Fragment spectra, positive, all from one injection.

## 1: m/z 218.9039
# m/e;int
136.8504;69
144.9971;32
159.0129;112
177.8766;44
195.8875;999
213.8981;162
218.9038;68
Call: Likely inorganic or metal-containing ion. (p = 0.80). Eluted at 41 s.

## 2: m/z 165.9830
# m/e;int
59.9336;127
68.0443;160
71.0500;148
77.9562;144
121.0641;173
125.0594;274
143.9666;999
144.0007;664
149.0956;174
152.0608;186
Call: No annotation. Eluted at 63 s.

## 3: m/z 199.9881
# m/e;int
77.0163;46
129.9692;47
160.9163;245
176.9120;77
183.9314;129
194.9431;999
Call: Likely inorganic or metal-containing ion. (p = 0.80). Eluted at 123 s.

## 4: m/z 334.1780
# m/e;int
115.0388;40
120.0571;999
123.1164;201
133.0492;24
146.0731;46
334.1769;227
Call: Ion C16H29ClNO4+, likely [M+H]+ of C16H28ClNO4; structure open. (p = 0.76). Eluted at 227 s.
Peaks:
- 115.0388 C5H7O3+
- 120.0571 C5H11ClN+
- 123.1164 C9H15+
- 146.0731 C7H13ClN+
- 334.1769 C16H29ClNO4+ precursor
Candidates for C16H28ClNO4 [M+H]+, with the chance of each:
- 0.14 CC1(C)CC(OC(=O)CCCC(=O)O)CC(C)(C)N1CCCl (in silico)
- 0.86 not listed

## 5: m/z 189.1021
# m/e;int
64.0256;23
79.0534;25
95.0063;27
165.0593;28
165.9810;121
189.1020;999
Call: Tentative composition C11H13N2O+. This scan alone may not settle the call. Eluted at 328 s.

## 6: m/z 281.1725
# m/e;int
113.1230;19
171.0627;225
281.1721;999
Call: Tentative composition C14H26NaO4+. This scan alone may not settle the call. (p = 0.75). Eluted at 434 s.
Peaks:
- 171.0627 C6H12NaO4+
- 281.1721 C14H26NaO4+ precursor

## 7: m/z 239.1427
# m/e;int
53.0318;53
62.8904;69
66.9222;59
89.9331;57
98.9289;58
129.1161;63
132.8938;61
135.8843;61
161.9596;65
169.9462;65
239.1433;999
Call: Tentative composition C17H19O+. This scan alone may not settle the call. Eluted at 528 s.

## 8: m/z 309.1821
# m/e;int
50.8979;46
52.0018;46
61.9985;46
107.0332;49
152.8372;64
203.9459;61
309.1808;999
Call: Composition C19H26NaO2+; not identified further. Another ion of the same compound would help confirm this. Eluted at 557 s.

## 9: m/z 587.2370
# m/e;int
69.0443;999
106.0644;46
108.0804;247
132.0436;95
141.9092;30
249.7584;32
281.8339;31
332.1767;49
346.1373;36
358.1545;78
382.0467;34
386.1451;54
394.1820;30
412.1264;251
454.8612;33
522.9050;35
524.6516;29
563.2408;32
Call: Not annotated. Eluted at 570 s.

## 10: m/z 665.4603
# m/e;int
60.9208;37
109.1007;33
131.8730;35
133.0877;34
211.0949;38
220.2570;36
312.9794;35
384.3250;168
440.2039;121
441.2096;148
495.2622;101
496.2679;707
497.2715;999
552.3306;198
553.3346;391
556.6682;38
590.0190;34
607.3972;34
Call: Tentative composition C42H64O4P+. What was isolated is the M+2 isotope of that ion. Eluted at 675 s.

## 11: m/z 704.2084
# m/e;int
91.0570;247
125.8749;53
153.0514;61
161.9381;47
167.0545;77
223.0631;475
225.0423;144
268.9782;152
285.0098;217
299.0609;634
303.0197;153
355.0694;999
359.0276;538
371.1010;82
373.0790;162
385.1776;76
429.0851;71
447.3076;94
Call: Likely siloxane background ion. (p = 0.95). Eluted at 714 s.

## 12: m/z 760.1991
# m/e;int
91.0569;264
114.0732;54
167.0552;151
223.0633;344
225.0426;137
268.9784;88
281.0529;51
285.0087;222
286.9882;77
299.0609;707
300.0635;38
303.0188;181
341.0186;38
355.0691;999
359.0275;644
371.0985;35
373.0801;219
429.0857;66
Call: Likely siloxane background ion. (p = 0.95). Eluted at 746 s.

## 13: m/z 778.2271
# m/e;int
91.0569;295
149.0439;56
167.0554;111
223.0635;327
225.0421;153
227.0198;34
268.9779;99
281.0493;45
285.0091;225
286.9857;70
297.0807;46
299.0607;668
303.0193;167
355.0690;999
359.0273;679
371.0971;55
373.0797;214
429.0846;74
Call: Likely siloxane background ion. (p = 0.95). Eluted at 755 s.

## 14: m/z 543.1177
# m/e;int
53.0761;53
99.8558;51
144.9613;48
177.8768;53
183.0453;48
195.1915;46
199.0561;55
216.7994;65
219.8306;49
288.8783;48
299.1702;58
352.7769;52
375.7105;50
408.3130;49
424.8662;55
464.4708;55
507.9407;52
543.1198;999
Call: Likely inorganic or metal-containing ion. (p = 0.65). Eluted at 765 s.

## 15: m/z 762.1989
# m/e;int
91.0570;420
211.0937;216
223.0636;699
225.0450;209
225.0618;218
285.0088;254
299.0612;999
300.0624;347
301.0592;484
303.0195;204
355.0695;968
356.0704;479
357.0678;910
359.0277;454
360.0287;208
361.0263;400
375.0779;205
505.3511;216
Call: Likely siloxane background ion. (p = 0.95). Eluted at 778 s.

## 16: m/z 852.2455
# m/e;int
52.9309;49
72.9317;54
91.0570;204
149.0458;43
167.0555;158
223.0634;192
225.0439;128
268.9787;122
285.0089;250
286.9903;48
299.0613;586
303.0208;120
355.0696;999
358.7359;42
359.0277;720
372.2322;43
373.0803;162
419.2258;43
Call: Likely siloxane background ion. (p = 0.95). Eluted at 815 s.

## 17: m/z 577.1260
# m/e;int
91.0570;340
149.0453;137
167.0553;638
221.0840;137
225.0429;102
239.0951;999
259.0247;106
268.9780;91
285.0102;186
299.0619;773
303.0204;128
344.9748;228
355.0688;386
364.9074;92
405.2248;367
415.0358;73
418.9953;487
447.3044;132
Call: Likely siloxane background ion. (p = 0.95). Eluted at 828 s.

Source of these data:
Acquired on: LTQ Orbitrap Elite
This injection: run type: blank
Dataset: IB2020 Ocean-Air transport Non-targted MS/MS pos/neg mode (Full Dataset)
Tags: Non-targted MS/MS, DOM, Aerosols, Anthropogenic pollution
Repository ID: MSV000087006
